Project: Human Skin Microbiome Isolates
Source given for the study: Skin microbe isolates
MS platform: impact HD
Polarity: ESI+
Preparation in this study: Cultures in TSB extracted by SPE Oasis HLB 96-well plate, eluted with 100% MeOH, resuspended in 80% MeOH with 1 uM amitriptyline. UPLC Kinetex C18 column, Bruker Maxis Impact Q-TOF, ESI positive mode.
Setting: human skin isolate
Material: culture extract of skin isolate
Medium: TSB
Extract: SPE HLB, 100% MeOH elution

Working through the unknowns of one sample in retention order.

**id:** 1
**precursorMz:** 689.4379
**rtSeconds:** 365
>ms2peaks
83.0555[4]
97.0717[3]
109.0739[3]
123.0913[5]
176.9718[5]
194.9837[100]
196.9883[5]
299.2438[3]
483.2325[10] "C19H41NaO10P+"
484.2353[5]
495.4390[16] "C29H60NaO4+"
496.4413[4]
497.4532[4]
517.4158[4]
518.4163[3]
523.4781[12]
689.4385[13] "C34H67NaO10P+ precursor"
//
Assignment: Ion formula probably C34H67NaO10P+.

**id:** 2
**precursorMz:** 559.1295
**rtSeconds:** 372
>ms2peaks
171.0441[2]
223.0478[2]
224.0465[2]
225.0266[2]
263.1266[2]
299.0477[3]
301.0500[3]
357.0583[3]
360.1813[4] "C21H22N5O+"
559.1295[100] "C26H25ClN6NaO3S+ precursor"
//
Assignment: Ion formula probably C26H25ClN6NaO3S+. A better scan would help confirm this.
Ranked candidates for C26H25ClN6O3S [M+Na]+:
- 8% N#CCCN(C1CCCC1)S(=O)(=O)c1ccc(Nc2ncc3c(n2)-c2ccc(Cl)cc2NC(=O)C3)cc1
- 3% [C-]#[N+]CCN(C1CCCC1)S(=O)(=O)c1ccc(Nc2ncc3c(n2)-c2ccc(Cl)cc2NC(=O)C3)cc1
- 89% other

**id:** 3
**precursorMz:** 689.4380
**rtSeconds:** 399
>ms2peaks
95.0555[6]
109.0704[3]
176.9727[4]
194.9842[100]
195.9861[4]
196.9900[4]
299.2495[8]
495.4376[19] "C29H60NaO4+"
496.4486[9]
517.4167[5]
521.4514[11]
522.4609[4]
523.4703[24]
533.4490[3]
534.4691[4]
593.5612[3]
685.4440[3]
686.4514[43]
686.5605[3]
686.9505[28]
687.4580[13]
689.4358[20] "C34H67NaO10P+ precursor"
//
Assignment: Ion formula probably C34H67NaO10P+.

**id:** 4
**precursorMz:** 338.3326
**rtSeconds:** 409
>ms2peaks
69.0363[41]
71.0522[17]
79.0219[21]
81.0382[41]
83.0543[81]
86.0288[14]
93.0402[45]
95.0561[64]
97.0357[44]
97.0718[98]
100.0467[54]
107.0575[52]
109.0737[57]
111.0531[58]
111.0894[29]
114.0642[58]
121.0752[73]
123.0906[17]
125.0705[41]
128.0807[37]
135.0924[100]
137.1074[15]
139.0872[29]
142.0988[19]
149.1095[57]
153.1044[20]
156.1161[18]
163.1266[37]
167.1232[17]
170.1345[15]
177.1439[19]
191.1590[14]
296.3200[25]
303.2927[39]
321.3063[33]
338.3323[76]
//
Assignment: Mass differences fit NH3 to 321.3063. Low-mass fragments fit 137.1074 C8H13N2+, 125.0705 C6H9N2O+. No confident formula. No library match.

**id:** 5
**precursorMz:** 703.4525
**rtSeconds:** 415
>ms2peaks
73.0133[3]
149.0258[3]
167.0346[2]
176.9749[2]
194.9843[100]
195.9905[3]
211.1888[2]
223.0475[14]
224.0458[4]
225.0268[7]
266.9865[3]
281.0386[4]
282.0389[2]
283.0345[2]
284.9983[11] "C5H11NaO10P+"
285.9978[4]
297.0718[2]
299.0505[18] "C7H17NaO9P+"
300.0519[5]
301.0493[2]
341.0097[5]
342.0072[2]
355.0614[42]
356.0617[10]
357.0585[5]
359.0193[14]
360.0214[6]
361.0161[5]
371.0929[9]
372.0915[3]
373.0762[2]
429.0830[7]
509.4542[22] "C30H62NaO4+"
510.4578[6]
531.4366[5] "C32H60NaO4+"
703.4568[11] "C35H69NaO10P+ precursor"
//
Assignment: Ion formula probably C35H69NaO10P+.

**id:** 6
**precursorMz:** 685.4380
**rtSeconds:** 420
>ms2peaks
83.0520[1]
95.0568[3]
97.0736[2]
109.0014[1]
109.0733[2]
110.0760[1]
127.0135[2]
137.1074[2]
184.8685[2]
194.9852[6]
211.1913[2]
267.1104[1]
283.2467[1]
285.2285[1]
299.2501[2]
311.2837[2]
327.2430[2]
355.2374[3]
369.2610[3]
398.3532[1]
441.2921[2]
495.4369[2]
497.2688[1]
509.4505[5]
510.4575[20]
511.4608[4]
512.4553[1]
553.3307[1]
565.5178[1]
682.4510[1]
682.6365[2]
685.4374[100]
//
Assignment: Ion formula C42H63NaO4P+; adduct and structure open. Another ion of the same compound would help confirm this.

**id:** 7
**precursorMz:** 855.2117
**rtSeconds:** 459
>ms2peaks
149.0210[3] "C6H6NaO3+"
198.9570[3]
223.0515[5]
224.0455[5]
225.0471[7]
239.0836[3]
282.0347[3] "C10H11NaO8+•"
284.9969[5]
285.9976[3]
286.9974[2]
297.0706[2]
299.0503[13]
300.0490[5]
301.0471[6] "C17H10NaO4+"
343.0042[3]
355.0595[22]
356.0612[19]
357.0591[14] "C16H14NaO8+"
358.0606[6]
359.0201[10]
360.0213[4]
361.0142[5]
362.0171[2]
371.0934[7]
372.0963[9] "C21H17NaO5+•"
373.0930[8] "C19H17O8+"
374.0947[2]
429.0826[6] "C21H17O10+"
430.0811[6]
431.0794[4] "C15H20NaO13+"
445.1124[3] "C22H21O10+"
446.1095[2]
447.1098[2] "C16H24NaO13+"
853.3902[2]
855.2100[100] "C42H40NaO18+ precursor"
//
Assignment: Ion formula probably C42H40NaO18+. A better scan would help confirm this.

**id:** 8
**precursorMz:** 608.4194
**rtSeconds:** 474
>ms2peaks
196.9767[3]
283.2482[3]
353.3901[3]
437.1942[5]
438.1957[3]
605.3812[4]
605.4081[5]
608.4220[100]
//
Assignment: Ion formula probably C31H64NO6P2+. A better scan would help confirm this.

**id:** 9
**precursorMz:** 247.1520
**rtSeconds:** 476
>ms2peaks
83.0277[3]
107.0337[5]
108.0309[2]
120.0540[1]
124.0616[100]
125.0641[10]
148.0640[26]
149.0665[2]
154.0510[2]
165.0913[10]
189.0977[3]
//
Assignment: Low-mass fragments fit 107.0337 C3H7O4+. No confident formula. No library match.

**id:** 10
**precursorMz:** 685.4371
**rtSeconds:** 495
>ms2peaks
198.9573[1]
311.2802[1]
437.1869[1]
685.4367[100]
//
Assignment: Ion formula C42H63NaO4P+; adduct and structure open. Another ion of the same compound would help confirm this.

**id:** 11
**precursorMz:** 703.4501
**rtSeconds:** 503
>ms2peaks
194.9842[91]
196.9766[7]
211.1868[4]
226.9340[4]
439.2029[15] "C26H32O4P+"
495.2608[83]
496.2656[6]
509.4548[16]
510.4564[6]
531.4379[7]
535.4721[4]
551.3287[100] "C34H48O4P+"
552.3260[5]
607.3929[76] "C38H56O4P+ (loss of C4H9NaO)"
663.4555[57] "C42H64O4P+ (loss of HNaO)"
664.4589[5]
701.4143[23]
703.4567[12]
//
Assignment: Ion formula probably C42H65NaO5P+. A better scan would help confirm this.

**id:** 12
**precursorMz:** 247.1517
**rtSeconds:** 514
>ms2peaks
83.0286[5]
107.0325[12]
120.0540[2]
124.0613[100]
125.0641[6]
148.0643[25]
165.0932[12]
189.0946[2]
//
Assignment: No confident formula. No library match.

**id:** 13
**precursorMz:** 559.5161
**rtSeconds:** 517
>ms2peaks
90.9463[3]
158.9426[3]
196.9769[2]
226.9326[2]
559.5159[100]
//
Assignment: Likely inorganic or metal-containing ion.

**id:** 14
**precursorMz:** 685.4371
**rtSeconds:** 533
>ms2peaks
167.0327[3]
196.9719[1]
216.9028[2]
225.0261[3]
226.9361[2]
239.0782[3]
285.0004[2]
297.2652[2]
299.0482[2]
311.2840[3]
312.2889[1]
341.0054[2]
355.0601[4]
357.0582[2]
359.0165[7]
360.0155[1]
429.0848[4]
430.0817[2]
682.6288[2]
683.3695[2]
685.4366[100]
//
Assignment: Ion formula C42H63NaO4P+; adduct and structure open. Another ion of the same compound would help confirm this.

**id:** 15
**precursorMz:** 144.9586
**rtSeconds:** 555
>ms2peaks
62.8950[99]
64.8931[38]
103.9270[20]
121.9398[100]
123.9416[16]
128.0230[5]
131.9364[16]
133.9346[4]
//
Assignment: Likely inorganic or metal-containing ion.

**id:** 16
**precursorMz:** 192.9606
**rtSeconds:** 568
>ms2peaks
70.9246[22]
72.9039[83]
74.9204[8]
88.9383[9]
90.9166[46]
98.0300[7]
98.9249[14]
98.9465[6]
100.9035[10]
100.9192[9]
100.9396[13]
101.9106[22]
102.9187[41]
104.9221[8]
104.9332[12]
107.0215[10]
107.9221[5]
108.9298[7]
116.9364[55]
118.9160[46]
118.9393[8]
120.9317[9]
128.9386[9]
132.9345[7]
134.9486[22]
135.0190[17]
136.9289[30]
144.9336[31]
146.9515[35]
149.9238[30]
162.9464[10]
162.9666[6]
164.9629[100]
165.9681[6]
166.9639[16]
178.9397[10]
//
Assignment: Likely inorganic or metal-containing ion.
